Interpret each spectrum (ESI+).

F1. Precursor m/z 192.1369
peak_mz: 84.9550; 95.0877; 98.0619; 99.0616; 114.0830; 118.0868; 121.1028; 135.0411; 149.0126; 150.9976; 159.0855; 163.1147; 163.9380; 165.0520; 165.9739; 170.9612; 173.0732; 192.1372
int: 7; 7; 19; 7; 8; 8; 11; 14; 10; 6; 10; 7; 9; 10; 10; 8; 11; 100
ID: Tentative composition C12H18NO+. This scan alone may not settle the call. Retention time: 0.6 min.

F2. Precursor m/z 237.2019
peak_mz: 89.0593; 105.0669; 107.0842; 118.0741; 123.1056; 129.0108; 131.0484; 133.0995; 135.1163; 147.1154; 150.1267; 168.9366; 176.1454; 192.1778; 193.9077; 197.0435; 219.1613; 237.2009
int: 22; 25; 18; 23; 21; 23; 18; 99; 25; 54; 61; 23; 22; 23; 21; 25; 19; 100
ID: Unassigned. Retention time: 0.7 min.

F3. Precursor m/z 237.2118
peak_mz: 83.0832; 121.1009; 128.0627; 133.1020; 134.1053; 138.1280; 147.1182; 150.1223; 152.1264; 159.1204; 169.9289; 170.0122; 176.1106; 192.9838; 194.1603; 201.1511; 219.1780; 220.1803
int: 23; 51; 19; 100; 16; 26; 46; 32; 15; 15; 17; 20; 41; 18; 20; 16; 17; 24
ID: Unknown. Retention time: 0.8 min.

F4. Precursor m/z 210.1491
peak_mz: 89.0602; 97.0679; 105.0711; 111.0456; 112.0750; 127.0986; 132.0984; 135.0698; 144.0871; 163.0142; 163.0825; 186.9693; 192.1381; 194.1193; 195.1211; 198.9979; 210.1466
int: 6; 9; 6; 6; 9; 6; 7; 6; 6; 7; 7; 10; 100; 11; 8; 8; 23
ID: Ion C12H20NO2+, likely [M+H]+ of C12H19NO2; structure open. (p = 0.79). Retention time: 1.2 min.
Assigned peaks: m/z 112.0750 C6H10NO+; m/z 192.1381 C12H18NO+; m/z 210.1466 precursor

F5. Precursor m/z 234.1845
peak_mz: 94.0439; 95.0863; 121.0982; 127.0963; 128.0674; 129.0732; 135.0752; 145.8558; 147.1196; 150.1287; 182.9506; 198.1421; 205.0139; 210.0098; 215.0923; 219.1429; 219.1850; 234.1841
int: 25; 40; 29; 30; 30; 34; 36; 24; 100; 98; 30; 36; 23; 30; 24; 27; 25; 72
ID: Tentative composition C15H24NO+. Some main peaks are unassigned, so the spectrum may be mixed. Retention time: 1.2 min.

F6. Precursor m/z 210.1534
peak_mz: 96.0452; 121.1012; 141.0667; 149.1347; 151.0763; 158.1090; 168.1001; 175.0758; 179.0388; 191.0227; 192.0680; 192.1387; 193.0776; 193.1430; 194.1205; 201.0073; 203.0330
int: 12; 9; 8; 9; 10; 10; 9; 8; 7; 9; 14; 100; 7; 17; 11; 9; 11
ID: No annotation. Retention time: 1.4 min.

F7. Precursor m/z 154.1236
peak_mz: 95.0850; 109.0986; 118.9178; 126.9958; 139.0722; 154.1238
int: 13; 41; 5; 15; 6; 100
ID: Tentative composition C9H16NO+. This scan alone may not settle the call. Retention time: 1.5 min.

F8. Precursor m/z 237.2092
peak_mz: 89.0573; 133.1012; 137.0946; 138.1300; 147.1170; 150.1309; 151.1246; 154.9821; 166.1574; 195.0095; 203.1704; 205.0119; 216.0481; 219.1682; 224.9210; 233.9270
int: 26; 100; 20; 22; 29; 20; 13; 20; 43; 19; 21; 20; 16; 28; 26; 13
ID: No confident match or formula. Retention time: 1.5 min.

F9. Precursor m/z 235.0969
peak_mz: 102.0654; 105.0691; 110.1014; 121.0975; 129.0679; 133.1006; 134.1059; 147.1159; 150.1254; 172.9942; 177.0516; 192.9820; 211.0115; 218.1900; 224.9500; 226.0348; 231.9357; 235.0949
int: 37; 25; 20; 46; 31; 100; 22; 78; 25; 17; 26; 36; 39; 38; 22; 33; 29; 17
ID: Tentative composition C13H15O4+. Another ion of the same compound would help confirm this. Some main peaks are unassigned, so the spectrum may be mixed. Retention time: 2.6 min.

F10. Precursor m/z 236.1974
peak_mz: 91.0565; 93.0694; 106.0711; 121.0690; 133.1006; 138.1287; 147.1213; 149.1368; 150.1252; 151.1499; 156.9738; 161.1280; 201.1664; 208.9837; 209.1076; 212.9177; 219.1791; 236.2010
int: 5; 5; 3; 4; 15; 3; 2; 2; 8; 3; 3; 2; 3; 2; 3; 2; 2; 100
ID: Not annotated. Retention time: 2.8 min.

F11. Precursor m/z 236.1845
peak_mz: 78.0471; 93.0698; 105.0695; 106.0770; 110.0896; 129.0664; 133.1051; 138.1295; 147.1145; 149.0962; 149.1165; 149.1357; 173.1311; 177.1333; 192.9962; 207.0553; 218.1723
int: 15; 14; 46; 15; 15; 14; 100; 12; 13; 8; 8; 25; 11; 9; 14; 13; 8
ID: Low-mass fragments fit 149.1165 C7H17O3+. Retention time: 3.1 min.

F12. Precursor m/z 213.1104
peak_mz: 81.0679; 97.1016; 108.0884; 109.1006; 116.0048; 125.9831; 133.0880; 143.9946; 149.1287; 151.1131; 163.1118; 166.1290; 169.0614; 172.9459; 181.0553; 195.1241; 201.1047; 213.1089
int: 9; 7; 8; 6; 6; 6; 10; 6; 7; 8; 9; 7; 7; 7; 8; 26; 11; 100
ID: Mass differences fit C5H8O4 to 81.0679. Low-mass fragments fit 163.1118 C11H15O+, 109.1006 C8H13+, 97.1016 C7H13+. Retention time: 3.3 min.

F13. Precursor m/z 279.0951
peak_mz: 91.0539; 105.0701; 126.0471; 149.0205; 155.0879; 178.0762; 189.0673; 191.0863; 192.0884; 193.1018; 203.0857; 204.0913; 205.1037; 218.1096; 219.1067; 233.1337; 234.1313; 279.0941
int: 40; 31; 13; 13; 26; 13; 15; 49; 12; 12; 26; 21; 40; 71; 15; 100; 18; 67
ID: Low-mass fragments fit 91.0539 C7H7+. Commonly read as 91.0539 (benzyl or tropylium), though other structures fit. Retention time: 4.6 min.

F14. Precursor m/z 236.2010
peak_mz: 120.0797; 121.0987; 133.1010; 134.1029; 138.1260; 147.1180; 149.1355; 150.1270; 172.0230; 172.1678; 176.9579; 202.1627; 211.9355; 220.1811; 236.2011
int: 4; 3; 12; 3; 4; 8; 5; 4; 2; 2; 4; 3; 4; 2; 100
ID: Ion formula C15H26NO+; adduct and structure open. Retention time: 4.7 min.

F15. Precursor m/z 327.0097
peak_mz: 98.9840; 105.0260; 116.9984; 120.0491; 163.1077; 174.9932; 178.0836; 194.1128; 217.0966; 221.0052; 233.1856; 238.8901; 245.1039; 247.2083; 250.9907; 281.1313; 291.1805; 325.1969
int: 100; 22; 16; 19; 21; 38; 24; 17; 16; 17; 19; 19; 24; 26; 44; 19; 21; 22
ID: Tentative composition C9H19Cl3O4P+. This scan alone may not settle the call. Some main peaks are unassigned, so the spectrum may be mixed. Retention time: 5.0 min.

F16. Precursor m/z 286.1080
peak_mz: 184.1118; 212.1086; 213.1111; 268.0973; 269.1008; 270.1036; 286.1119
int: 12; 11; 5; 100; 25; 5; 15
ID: Tentative composition C16H16NO4+. Another ion of the same compound would help confirm this. (p = 0.70). Retention time: 5.1 min.
Assigned peaks: m/z 184.1118 C13H14N+; m/z 268.0973 C16H14NO3+

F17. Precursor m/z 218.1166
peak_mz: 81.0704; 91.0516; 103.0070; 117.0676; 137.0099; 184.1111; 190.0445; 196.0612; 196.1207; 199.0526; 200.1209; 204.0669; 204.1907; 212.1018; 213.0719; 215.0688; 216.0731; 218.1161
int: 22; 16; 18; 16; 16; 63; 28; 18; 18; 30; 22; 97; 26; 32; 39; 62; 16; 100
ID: Tentative composition C13H16NO2+. This scan alone may not settle the call. Retention time: 5.2 min.

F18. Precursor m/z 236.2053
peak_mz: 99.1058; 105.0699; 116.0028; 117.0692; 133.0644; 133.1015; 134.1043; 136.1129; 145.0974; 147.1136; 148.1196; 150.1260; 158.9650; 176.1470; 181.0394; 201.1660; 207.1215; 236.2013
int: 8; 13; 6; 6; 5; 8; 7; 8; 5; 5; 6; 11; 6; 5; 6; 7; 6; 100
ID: No annotation. Retention time: 5.4 min.

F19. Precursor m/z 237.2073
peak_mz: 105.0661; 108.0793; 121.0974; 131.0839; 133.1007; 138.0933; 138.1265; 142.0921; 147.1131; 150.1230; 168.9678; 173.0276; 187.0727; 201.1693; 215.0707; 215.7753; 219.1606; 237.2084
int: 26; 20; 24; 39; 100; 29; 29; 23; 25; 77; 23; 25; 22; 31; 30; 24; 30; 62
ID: Not annotated. Retention time: 5.6 min.

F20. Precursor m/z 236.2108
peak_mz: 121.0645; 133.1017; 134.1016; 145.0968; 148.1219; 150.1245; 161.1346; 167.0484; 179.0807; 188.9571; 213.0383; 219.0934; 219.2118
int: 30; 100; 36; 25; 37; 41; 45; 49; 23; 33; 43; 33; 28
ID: Low-mass fragments fit 133.1017 C10H13+. Retention time: 6.0 min.

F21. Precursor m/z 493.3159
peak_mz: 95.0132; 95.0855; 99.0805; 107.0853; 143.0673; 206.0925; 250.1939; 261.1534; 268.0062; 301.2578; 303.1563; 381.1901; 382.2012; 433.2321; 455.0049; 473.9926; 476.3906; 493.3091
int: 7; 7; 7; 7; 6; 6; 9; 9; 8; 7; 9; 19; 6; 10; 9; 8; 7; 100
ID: Low-mass fragments fit 107.0853 C8H11+, 99.0805 C6H11O+, 95.0855 C7H11+, 95.0132 C5H3O2+. Retention time: 6.2 min.

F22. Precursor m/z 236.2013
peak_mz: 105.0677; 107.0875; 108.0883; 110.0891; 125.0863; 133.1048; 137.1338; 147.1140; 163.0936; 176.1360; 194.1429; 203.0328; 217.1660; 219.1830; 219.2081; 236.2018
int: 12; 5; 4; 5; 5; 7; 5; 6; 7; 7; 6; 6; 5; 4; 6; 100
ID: Tentative composition C15H26NO+. This scan alone may not settle the call. Retention time: 6.7 min.

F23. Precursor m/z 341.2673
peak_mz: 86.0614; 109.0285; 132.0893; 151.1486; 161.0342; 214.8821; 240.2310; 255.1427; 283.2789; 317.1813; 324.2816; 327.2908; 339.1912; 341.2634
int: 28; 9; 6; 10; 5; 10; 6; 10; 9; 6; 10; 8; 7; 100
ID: Low-mass fragments fit 151.1486 C11H19+, 109.0285 C6H5O2+. Retention time: 6.8 min.

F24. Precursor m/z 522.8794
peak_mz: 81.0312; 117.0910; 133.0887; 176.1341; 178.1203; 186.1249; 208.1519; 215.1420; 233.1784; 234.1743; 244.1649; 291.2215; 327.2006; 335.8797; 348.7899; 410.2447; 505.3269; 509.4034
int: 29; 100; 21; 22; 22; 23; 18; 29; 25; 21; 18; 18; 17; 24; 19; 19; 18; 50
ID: Low-mass fragments fit 117.0910 C6H13O2+. Retention time: 6.9 min.

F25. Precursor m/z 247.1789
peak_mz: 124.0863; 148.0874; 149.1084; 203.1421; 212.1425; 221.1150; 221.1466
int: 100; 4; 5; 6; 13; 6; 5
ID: Mass differences fit H2O + NH3 to 212.1425. Retention time: 7.3 min.

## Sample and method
Species named by the depositors: Homo sapiens
Instrument: maXis
Study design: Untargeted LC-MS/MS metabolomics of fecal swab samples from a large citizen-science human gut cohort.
Project: AmericanGut3K dataset
Accession: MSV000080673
